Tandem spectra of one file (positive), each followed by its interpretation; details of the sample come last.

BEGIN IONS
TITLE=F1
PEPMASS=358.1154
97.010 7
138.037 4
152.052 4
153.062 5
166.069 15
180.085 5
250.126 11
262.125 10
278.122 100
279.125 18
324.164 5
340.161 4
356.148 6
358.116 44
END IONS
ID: C16H24NO4S2+; most likely C16H23NO4S2 as [M+H]+. No structure assigned. Estimated probability 0.79. Elutes at 162 s.
Peak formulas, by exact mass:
97.010 = C5H5S+
250.126 = C14H20NOS+ (C2H4O3S lost)
262.125 = C15H20NOS+ (CH4O3S lost)
278.122 = C15H20NO2S+ (CH4O2S lost)
358.116 = C16H24NO4S2+ precursor
Chance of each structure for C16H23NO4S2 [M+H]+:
CS(=O)(=O)C1CCN(S(=O)(=O)c2ccc3c(c2)CCCC3)CC1 0.14
none of these 0.86

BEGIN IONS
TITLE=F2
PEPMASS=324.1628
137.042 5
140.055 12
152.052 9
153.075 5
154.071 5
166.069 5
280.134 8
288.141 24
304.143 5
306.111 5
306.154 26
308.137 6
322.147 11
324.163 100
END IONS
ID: Mass differences fit 2 H2O to 288.141. Elutes at 161 s.

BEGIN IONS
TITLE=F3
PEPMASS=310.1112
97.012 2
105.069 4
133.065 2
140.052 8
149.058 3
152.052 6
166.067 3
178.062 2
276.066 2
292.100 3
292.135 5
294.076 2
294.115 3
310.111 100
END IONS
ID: Best ion formula, uncertain: C15H20NO4S+. Estimated probability 0.57. Elutes at 159 s.
Peak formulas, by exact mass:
105.069 = C8H9+
133.065 = C9H9O+ (C6H11NO3S lost)
292.100 = C15H18NO3S+ (H2O lost)
310.111 = C15H20NO4S+ precursor

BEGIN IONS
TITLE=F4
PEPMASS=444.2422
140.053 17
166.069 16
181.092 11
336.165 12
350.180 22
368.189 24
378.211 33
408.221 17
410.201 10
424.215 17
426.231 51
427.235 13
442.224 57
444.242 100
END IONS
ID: Ranked ion formulas (unconfirmed): C22H38NO6S+ 0.72. The first would be C22H37NO6S as [M+H]+. If C22H38NO6S+: peaks explained: 426.231 C22H36NO5S+, 410.201 C21H32NO5S+, 408.221 C22H34NO4S+, 378.211 C21H32NO3S+, 368.189 C19H30NO4S+, 350.180 C19H28NO3S+. Mass differences fit H2O to 426.231, 2 H2O to 408.221. Elutes at 162 s.

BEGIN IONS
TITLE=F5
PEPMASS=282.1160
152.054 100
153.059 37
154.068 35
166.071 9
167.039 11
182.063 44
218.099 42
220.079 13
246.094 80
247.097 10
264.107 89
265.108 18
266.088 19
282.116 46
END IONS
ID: C14H20NO3S+; most likely C14H19NO3S as [M+H]+. No structure assigned. Estimated probability 0.92. Elutes at 173 s.
Peak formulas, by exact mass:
167.039 = C8H9NOS+•
182.063 = C9H12NOS+ (C5H8O2 lost)
218.099 = C13H16NS+ (CH2O2 + H2O lost)
220.079 = C12H14NOS+ (C2H6O2 lost)
246.094 = C14H16NOS+ (2 H2O lost)
264.107 = C14H18NO2S+ (H2O lost)
282.116 = C14H20NO3S+ precursor

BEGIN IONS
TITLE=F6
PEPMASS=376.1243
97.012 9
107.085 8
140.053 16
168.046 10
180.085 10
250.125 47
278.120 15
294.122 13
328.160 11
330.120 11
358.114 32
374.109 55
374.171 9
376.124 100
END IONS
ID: Best ion formula, uncertain: C16H26NO5S2+. Another ion of the same compound would help confirm this. Elutes at 161 s.

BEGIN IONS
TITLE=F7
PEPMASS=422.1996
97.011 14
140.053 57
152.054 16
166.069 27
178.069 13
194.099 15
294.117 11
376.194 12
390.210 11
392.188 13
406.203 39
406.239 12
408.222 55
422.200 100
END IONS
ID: Best ion formula, uncertain: C22H32NO5S+. Estimated probability 0.66. Elutes at 168 s.
Peak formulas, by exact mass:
97.011 = C5H5S+
194.099 = C11H16NS+
294.117 = C15H20NO3S+ (C7H12O2 lost)
376.194 = C21H30NO3S+ (CH2O2 lost)
392.188 = C21H30NO4S+ (CH2O lost)
422.200 = C22H32NO5S+ precursor
Chance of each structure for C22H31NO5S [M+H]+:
Latrunculin, CC1=CC(=O)OC2CC(CCC(C)C=CC=CCC1)OC(O)(C1CSC(=O)N1)C2 0.31
none of these 0.69

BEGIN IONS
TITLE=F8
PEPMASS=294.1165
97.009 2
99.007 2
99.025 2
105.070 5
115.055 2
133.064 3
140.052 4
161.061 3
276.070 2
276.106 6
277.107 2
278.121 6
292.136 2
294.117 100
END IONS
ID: Best ion formula, uncertain: C15H20NO3S+. Estimated probability 0.57. Elutes at 160 s.
Peak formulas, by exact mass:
99.007 = C4H3O3+ (C11H17NS lost)
99.025 = C5H7S+ (C10H13NO3 lost)
105.070 = C8H9+ (C7H11NO3S lost)
115.055 = C9H7+ (C6H13NO3S lost)
133.064 = C9H9O+ (C6H11NO2S lost)
161.061 = C10H9O2+ (C5H11NOS lost)
276.106 = C15H18NO2S+ (H2O lost)
294.117 = C15H20NO3S+ precursor

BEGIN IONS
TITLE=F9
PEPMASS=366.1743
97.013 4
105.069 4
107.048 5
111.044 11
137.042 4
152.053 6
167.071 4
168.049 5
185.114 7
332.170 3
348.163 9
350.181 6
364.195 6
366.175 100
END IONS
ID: Mass differences fit H2O to 348.163. Elutes at 169 s.

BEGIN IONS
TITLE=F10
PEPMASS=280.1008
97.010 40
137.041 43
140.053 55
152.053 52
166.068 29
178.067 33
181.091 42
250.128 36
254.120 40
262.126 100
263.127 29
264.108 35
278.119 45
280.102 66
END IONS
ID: Best ion formula, uncertain: C14H18NO3S+. Elutes at 161 s.

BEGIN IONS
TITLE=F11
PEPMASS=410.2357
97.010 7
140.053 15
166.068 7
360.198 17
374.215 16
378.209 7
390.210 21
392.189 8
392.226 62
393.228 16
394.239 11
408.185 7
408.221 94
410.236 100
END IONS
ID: Best ion formula, uncertain: C22H36NO4S+. Elutes at 165 s.

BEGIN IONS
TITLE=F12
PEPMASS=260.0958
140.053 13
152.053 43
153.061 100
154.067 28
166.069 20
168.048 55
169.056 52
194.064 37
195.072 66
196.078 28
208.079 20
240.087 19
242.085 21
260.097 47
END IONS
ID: Ranked ion formulas (unconfirmed): C11H18NO4S+ 0.82. If C11H18NO4S+: peaks explained: 242.085 C11H16NO3S+, 194.064 C10H12NOS+. Mass differences fit H2O to 242.085. Elutes at 164 s.

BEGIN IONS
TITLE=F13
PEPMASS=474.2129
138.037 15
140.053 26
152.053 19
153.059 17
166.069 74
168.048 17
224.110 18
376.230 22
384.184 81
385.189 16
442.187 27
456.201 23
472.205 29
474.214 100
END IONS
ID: Mass differences fit H2O to 456.201, CH4O to 442.187. Elutes at 168 s.

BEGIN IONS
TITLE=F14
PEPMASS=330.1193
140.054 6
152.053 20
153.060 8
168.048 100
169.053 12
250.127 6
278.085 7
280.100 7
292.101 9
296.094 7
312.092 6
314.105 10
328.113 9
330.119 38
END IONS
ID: Ranked ion formulas (unconfirmed): C15H24NO3S2+ 0.09. Elutes at 164 s.

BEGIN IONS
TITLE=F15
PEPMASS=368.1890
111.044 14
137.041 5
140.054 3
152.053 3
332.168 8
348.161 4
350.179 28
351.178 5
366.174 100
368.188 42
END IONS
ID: Best ion formula, uncertain: C19H30NO4S+. Elutes at 168 s.

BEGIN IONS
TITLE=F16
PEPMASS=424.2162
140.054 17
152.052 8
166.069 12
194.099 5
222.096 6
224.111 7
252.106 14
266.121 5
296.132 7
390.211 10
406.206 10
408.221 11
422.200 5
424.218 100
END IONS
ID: Ranked ion formulas (unconfirmed): C22H34NO5S+ 0.84. The first would be C22H33NO5S as [M+H]+. If C22H34NO5S+: fragment formulas: 406.206 C22H32NO4S+, 296.132 C15H22NO3S+, 266.121 C14H20NO2S+, 252.106 C13H18NO2S+, 222.096 C12H16NOS+, 194.099 C11H16NS+. Mass differences fit H2O to 406.206. Elutes at 173 s.

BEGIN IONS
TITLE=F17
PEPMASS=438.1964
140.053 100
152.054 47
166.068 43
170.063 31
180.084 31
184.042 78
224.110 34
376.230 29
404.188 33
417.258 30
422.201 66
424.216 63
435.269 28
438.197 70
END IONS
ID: Not annotated. Elutes at 171 s.

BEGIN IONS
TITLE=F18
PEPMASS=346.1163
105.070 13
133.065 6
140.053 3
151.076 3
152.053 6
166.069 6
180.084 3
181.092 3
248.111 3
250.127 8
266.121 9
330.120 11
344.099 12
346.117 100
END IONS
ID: Small ions: 105.070 C8H9+. Elutes at 160 s.

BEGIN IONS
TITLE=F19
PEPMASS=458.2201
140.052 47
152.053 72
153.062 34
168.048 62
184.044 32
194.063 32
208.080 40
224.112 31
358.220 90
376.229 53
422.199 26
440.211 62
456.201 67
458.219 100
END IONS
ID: Mass differences fit H2O to 440.211, 2 H2O to 422.199. Elutes at 172 s.

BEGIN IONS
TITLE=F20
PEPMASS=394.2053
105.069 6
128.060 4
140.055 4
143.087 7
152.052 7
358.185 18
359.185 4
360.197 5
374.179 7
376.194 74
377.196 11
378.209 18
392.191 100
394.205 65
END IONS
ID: Mass differences fit H2O to 376.194, 2 H2O to 358.185. Small ions: 105.069 C8H9+. Elutes at 164 s.

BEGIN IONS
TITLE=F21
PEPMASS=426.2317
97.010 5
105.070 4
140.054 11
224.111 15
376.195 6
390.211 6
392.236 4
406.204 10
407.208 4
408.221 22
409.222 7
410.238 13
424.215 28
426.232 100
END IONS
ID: Best ion formula, uncertain: C22H36NO5S+. This scan alone may not settle the call. Estimated probability 0.61. Elutes at 162 s.
Peak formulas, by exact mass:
97.010 = C5H5S+
105.070 = C8H9+
376.195 = C21H30NO3S+ (CH6O2 lost)
390.211 = C22H32NO3S+ (2 H2O lost)
408.221 = C22H34NO4S+ (H2O lost)
426.232 = C22H36NO5S+ precursor

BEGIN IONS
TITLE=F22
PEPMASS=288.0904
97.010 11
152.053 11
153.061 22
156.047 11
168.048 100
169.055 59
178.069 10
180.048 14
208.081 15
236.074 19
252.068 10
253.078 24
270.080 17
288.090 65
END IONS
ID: Best ion formula, uncertain: C12H18NO5S+. Estimated probability 0.56. Elutes at 168 s.
Peak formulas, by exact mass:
97.010 = C5H5S+ (C7H13NO5 lost)
156.047 = C7H10NOS+ (C5H8O4 lost)
169.055 = C8H11NOS+•
180.048 = C9H10NOS+ (C3H8O4 lost)
252.068 = C12H14NO3S+ (2 H2O lost)
253.078 = C12H15NO3S+•
270.080 = C12H16NO4S+ (H2O lost)
288.090 = C12H18NO5S+ precursor

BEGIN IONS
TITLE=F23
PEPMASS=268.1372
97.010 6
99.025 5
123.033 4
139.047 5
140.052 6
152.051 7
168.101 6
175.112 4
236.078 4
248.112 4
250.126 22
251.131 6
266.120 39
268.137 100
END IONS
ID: Ranked ion formulas (unconfirmed): C14H22NO2S+ 0.48. Mass differences fit H2O to 250.126. Elutes at 160 s.

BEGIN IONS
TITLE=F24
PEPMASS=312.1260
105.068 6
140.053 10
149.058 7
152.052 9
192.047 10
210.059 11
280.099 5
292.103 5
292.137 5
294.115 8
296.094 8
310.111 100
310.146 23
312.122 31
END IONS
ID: Best ion formula, uncertain: C15H22NO4S+. Elutes at 158 s.

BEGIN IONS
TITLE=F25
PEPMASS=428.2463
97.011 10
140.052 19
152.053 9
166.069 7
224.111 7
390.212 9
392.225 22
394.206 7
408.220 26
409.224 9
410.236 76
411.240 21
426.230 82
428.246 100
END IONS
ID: Ranked ion formulas (unconfirmed): C22H38NO5S+ 0.76. The first would be C22H37NO5S as [M+H]+. If C22H38NO5S+: fragments: 410.236 C22H36NO4S+, 394.206 C21H32NO4S+, 392.225 C22H34NO3S+, 97.011 C5H5S+. Mass differences fit H2O to 410.236, 2 H2O to 392.225. Elutes at 161 s.

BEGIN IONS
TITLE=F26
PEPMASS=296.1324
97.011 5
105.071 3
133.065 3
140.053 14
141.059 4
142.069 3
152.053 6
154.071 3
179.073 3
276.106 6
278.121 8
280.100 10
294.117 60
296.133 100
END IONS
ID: Best ion formula, uncertain: C15H22NO3S+. Elutes at 162 s.

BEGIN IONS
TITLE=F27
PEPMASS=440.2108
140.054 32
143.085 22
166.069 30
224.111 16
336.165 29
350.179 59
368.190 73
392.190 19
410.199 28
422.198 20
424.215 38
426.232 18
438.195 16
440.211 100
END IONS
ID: Ranked ion formulas (unconfirmed): C22H34NO6S+ 0.75. The first would be C22H33NO6S as [M+H]+. If C22H34NO6S+: fragments: 422.198 C22H32NO5S+, 410.199 C21H32NO5S+, 392.190 C21H30NO4S+, 368.190 C19H30NO4S+, 350.179 C19H28NO3S+, 336.165 C18H26NO3S+, 143.085 C11H11+. Mass differences fit H2O to 422.198, CH2O to 410.199. Elutes at 162 s.

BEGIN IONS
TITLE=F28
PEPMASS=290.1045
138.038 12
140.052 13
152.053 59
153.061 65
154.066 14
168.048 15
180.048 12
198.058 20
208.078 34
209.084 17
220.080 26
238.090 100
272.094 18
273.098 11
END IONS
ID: Ranked ion formulas (unconfirmed): C12H20NO5S+ 0.31. Mass differences fit H2O to 272.094. Elutes at 158 s.

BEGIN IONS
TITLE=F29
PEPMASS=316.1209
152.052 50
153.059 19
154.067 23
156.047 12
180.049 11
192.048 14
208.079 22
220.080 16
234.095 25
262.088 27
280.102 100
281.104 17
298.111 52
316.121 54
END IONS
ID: Best ion formula, uncertain: C14H22NO5S+. Estimated probability 0.54. Elutes at 158 s.
Peak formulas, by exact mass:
156.047 = C7H10NOS+ (C7H12O4 lost)
180.049 = C9H10NOS+ (C5H12O4 lost)
220.080 = C12H14NOS+ (C2H8O4 lost)
234.095 = C13H16NOS+ (CH6O4 lost)
262.088 = C14H16NO2S+ (3 H2O lost)
280.102 = C14H18NO3S+ (2 H2O lost)
298.111 = C14H20NO4S+ (H2O lost)
316.121 = C14H22NO5S+ precursor
Chance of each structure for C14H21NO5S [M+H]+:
O=C(O)CCC(Nc1ccc(CCCCCO)s1)C(=O)O 0.13
none of these 0.87

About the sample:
Organism or sample type: Cyanobacteria
Mass spectrometer: maXis
Study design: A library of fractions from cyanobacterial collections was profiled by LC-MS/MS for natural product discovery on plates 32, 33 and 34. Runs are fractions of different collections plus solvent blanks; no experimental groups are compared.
Study: Cyanobacteria Plate 32 33 34
